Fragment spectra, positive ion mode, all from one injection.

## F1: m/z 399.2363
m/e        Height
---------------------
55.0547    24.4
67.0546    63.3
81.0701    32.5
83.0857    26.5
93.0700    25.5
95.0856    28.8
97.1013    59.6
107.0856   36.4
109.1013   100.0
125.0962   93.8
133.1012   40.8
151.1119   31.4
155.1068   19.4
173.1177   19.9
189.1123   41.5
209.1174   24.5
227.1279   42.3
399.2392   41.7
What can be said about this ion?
Tentative composition C21H35O7+. This scan alone may not settle the call. It comes off at 3.5 min.
Peak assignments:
  399.2392 C21H35O7+ (precursor)
  227.1279 C12H19O4+ (C9H16O3 lost)
  209.1174 C12H17O3+ (C9H18O4 lost)
  189.1123 C9H17O4+
  173.1177 C9H17O3+
  155.1068 C9H15O2+
  151.1119 C10H15O+
  133.1012 C10H13+
  109.1013 C8H13+
  107.0856 C8H11+
  97.1013 C7H13+
  95.0856 C7H11+
  93.0700 C7H9+
  83.0857 C6H11+
  81.0701 C6H9+
  67.0546 C5H7+
  55.0547 C4H7+

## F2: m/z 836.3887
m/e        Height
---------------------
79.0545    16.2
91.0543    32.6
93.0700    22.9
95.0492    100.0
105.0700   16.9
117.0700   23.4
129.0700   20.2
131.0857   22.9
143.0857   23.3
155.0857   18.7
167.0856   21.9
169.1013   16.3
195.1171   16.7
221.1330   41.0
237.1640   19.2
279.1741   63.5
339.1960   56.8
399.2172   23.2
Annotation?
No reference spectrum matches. No confident formula. Small ions: 169.1013 C13H13+, 155.0857 C12H11+, 143.0857 C11H11+, 131.0857 C10H11+, 129.0700 C10H9+, 117.0700 C9H9+, 105.0700 C8H9+, 93.0700 C7H9+, 91.0543 C7H7+, 79.0545 C6H7+. It comes off at 3.5 min.

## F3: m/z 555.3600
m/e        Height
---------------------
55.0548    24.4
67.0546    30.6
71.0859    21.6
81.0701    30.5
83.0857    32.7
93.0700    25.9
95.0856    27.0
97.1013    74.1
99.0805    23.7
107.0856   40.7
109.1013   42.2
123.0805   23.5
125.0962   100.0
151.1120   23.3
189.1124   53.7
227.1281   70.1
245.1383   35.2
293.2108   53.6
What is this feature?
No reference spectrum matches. No confident formula. Small ions: 109.1013 C8H13+, 107.0856 C8H11+, 97.1013 C7H13+, 95.0856 C7H11+, 93.0700 C7H9+, 83.0857 C6H11+, 81.0701 C6H9+, 71.0859 C5H11+, 67.0546 C5H7+, 55.0548 C4H7+. It comes off at 3.5 min.

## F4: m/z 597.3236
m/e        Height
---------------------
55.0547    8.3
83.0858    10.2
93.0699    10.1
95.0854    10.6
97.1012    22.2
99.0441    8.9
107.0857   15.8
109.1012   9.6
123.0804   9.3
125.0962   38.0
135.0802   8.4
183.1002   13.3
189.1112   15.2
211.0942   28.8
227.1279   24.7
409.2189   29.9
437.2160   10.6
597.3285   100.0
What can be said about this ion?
Tentative composition C29H50NaO11+. It comes off at 3.6 min.
Peak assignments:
  597.3285 C29H50NaO11+ (precursor)
  437.2160 C21H34NaO8+ (C8H16O3 lost)
  409.2189 C20H34NaO7+ (C9H16O4 lost)
  227.1279 C12H19O4+
  211.0942 C9H16NaO4+
  189.1112 C9H17O4+
  183.1002 C8H16NaO3+
  109.1012 C8H13+
  107.0857 C8H11+
  99.0441 C5H7O2+
  97.1012 C7H13+
  95.0854 C7H11+
  93.0699 C7H9+
  83.0858 C6H11+
  55.0547 C4H7+

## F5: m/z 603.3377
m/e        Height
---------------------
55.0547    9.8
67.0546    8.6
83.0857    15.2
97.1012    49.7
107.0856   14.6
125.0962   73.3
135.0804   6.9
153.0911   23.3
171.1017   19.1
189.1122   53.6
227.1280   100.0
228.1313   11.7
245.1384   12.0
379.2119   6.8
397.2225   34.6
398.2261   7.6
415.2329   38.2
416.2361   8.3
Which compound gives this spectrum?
Tentative composition C30H51O12+. It comes off at 3.6 min.
Peak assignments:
  415.2329 C21H35O8+ (C9H16O4 lost)
  397.2225 C21H33O7+
  379.2119 C21H31O6+
  245.1384 C12H21O5+
  227.1280 C12H19O4+
  189.1122 C9H17O4+
  171.1017 C9H15O3+
  153.0911 C9H13O2+
  107.0856 C8H11+
  97.1012 C7H13+
  83.0857 C6H11+
  67.0546 C5H7+
  55.0547 C4H7+

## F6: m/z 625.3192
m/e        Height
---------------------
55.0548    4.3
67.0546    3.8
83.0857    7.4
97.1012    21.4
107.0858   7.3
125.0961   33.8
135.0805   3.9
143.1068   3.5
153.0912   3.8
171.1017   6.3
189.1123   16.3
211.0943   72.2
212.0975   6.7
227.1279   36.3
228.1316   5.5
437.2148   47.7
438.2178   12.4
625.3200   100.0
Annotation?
Tentative composition C30H50NaO12+. It comes off at 3.6 min.
Peak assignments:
  625.3200 C30H50NaO12+ (precursor)
  227.1279 C12H19O4+
  211.0943 C9H16NaO4+
  189.1123 C9H17O4+
  171.1017 C9H15O3+
  153.0912 C9H13O2+
  143.1068 C8H15O2+
  107.0858 C8H11+
  97.1012 C7H13+
  83.0857 C6H11+
  67.0546 C5H7+
  55.0548 C4H7+

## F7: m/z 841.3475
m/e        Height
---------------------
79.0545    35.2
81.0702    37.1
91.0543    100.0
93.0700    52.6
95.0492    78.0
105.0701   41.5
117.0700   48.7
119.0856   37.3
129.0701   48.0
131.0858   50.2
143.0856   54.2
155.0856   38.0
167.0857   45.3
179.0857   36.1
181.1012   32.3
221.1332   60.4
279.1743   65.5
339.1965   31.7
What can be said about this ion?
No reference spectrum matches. No confident formula. Small ions: 155.0856 C12H11+, 143.0856 C11H11+, 131.0858 C10H11+, 129.0701 C10H9+, 119.0856 C9H11+, 117.0700 C9H9+, 105.0701 C8H9+, 93.0700 C7H9+, 91.0543 C7H7+, 81.0702 C6H9+, 79.0545 C6H7+. It comes off at 3.5 min.

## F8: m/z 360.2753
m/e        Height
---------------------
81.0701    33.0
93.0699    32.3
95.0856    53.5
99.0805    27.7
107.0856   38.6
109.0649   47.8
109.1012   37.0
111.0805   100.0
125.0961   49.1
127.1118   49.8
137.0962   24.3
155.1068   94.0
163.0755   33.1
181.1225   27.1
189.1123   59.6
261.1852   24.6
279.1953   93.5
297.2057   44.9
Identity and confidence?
Ion C19H38NO5+, likely [M+NH4]+ of C19H34O5; structure open. It comes off at 3.6 min.
Peak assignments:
  297.2057 C17H29O4+ (C2H9NO lost)
  279.1953 C17H27O3+ (C2H11NO2 lost)
  261.1852 C17H25O2+ (C2H13NO3 lost)
  189.1123 C9H17O4+ (C10H21NO lost)
  181.1225 C11H17O2+ (C8H21NO3 lost)
  163.0755 C10H11O2+ (C9H27NO3 lost)
  155.1068 C9H15O2+
  137.0962 C9H13O+
  127.1118 C8H15O+
  111.0805 C7H11O+
  109.1012 C8H13+
  109.0649 C7H9O+
  107.0856 C8H11+
  99.0805 C6H11O+
  95.0856 C7H11+
  93.0699 C7H9+
  81.0701 C6H9+

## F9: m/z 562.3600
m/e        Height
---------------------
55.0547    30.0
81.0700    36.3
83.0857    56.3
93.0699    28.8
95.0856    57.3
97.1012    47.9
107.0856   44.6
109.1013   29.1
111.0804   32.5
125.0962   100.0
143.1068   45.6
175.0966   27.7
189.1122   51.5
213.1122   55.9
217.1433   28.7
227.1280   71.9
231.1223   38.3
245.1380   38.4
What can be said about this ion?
Tentative composition C28H52NO10+. This ion alone may not settle the call. It comes off at 3.6 min.
Peak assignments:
  245.1380 C12H21O5+
  231.1223 C11H19O5+
  227.1280 C12H19O4+
  217.1433 C11H21O4+
  213.1122 C11H17O4+
  189.1122 C9H17O4+
  175.0966 C8H15O4+
  143.1068 C8H15O2+
  111.0804 C7H11O+
  109.1013 C8H13+
  107.0856 C8H11+
  97.1012 C7H13+
  95.0856 C7H11+
  93.0699 C7H9+
  83.0857 C6H11+
  81.0700 C6H9+
  55.0547 C4H7+

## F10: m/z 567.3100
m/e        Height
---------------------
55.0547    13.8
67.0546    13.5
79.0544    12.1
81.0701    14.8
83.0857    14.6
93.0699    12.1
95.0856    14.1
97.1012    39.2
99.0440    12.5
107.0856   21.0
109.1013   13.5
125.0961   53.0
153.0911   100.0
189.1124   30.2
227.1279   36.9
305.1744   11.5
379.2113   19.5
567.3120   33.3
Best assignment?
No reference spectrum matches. Candidate ion formulas, none certain: C37H43O5+ (95% of fragment height). Small ions: 109.1013 C8H13+, 107.0856 C8H11+, 97.1012 C7H13+, 95.0856 C7H11+, 93.0699 C7H9+, 83.0857 C6H11+, 81.0701 C6H9+, 79.0544 C6H7+, 67.0546 C5H7+, 55.0547 C4H7+. It comes off at 3.6 min.

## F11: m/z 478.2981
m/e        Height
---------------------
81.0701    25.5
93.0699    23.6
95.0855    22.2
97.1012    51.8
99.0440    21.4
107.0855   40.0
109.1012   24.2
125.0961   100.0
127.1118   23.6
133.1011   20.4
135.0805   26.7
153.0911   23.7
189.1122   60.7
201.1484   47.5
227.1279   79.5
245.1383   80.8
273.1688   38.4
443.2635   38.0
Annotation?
Ion C23H44NO9+, likely [M+NH4]+ of C23H40O9; structure open. It comes off at 3.6 min.
Peak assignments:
  443.2635 C23H39O8+ (H2O + NH3 lost)
  273.1688 C14H25O5+
  245.1383 C12H21O5+
  227.1279 C12H19O4+
  201.1484 C11H21O3+
  189.1122 C9H17O4+
  153.0911 C9H13O2+
  133.1011 C10H13+
  127.1118 C8H15O+
  109.1012 C8H13+
  107.0855 C8H11+
  99.0440 C5H7O2+
  97.1012 C7H13+
  95.0855 C7H11+
  93.0699 C7H9+
  81.0701 C6H9+

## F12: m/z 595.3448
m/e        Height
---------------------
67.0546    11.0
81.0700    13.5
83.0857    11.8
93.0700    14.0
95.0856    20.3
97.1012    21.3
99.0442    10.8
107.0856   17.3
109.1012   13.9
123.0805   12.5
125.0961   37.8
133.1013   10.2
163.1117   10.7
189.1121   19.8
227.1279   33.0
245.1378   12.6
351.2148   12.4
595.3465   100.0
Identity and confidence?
Tentative composition C32H51O10+. This scan alone may not settle the call. It comes off at 3.6 min.
Peak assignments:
  595.3465 C32H51O10+ (precursor)
  351.2148 C20H31O5+
  245.1378 C12H21O5+
  227.1279 C12H19O4+
  189.1121 C9H17O4+
  163.1117 C11H15O+
  133.1013 C10H13+
  109.1012 C8H13+
  107.0856 C8H11+
  99.0442 C5H7O2+
  97.1012 C7H13+
  95.0856 C7H11+
  93.0700 C7H9+
  83.0857 C6H11+
  81.0700 C6H9+
  67.0546 C5H7+

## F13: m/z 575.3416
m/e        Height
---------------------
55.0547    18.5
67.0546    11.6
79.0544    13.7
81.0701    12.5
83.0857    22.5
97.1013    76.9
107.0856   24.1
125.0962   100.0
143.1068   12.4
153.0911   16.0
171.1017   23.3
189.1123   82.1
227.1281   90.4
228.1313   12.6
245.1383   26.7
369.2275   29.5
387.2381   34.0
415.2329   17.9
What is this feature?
Tentative composition C29H51O11+. It comes off at 3.6 min.
Peak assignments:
  415.2329 C21H35O8+ (C8H16O3 lost)
  387.2381 C20H35O7+ (C9H16O4 lost)
  369.2275 C20H33O6+
  245.1383 C12H21O5+
  227.1281 C12H19O4+
  189.1123 C9H17O4+
  171.1017 C9H15O3+
  153.0911 C9H13O2+
  143.1068 C8H15O2+
  107.0856 C8H11+
  97.1013 C7H13+
  83.0857 C6H11+
  81.0701 C6H9+
  79.0544 C6H7+
  67.0546 C5H7+
  55.0547 C4H7+

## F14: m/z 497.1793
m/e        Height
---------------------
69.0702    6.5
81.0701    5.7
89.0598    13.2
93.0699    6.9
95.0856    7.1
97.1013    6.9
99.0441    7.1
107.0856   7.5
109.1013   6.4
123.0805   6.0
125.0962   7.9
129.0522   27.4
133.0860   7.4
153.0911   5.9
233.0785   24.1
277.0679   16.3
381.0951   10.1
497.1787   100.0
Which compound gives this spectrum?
Ion C25H30NaO9+, likely [M+Na]+ of C25H30O9; structure open. This scan alone may not settle the call. It comes off at 3.6 min.
Peak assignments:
  497.1787 C25H30NaO9+ (precursor)
  381.0951 C19H18NaO7+ (C6H12O2 lost)
  277.0679 C12H14NaO6+
  233.0785 C11H14NaO4+
  153.0911 C9H13O2+
  133.0860 C6H13O3+
  129.0522 C4H10NaO3+
  109.1013 C8H13+
  107.0856 C8H11+
  99.0441 C5H7O2+
  97.1013 C7H13+
  95.0856 C7H11+
  93.0699 C7H9+
  89.0598 C4H9O2+
  81.0701 C6H9+
  69.0702 C5H9+

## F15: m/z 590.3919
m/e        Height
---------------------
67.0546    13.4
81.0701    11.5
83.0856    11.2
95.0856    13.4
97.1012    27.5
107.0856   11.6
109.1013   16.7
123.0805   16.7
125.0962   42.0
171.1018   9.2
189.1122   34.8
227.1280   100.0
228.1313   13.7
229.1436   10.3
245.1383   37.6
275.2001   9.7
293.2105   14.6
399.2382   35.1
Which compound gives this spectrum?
Tentative composition C30H56NO10+. This ion alone may not settle the call. It comes off at 3.6 min.
Peak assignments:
  399.2382 C21H35O7+ (C9H21NO3 lost)
  293.2105 C18H29O3+
  275.2001 C18H27O2+
  245.1383 C12H21O5+
  229.1436 C12H21O4+
  227.1280 C12H19O4+
  189.1122 C9H17O4+
  171.1018 C9H15O3+
  109.1013 C8H13+
  107.0856 C8H11+
  97.1012 C7H13+
  95.0856 C7H11+
  83.0856 C6H11+
  81.0701 C6H9+
  67.0546 C5H7+

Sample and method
Sample origin: Homo sapiens
Mass spectrometer: Q Exactive
Time: day 2
Method: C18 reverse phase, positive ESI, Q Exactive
Material: oral cavity swab
Extract: ethanol-water (9:1)
Accession: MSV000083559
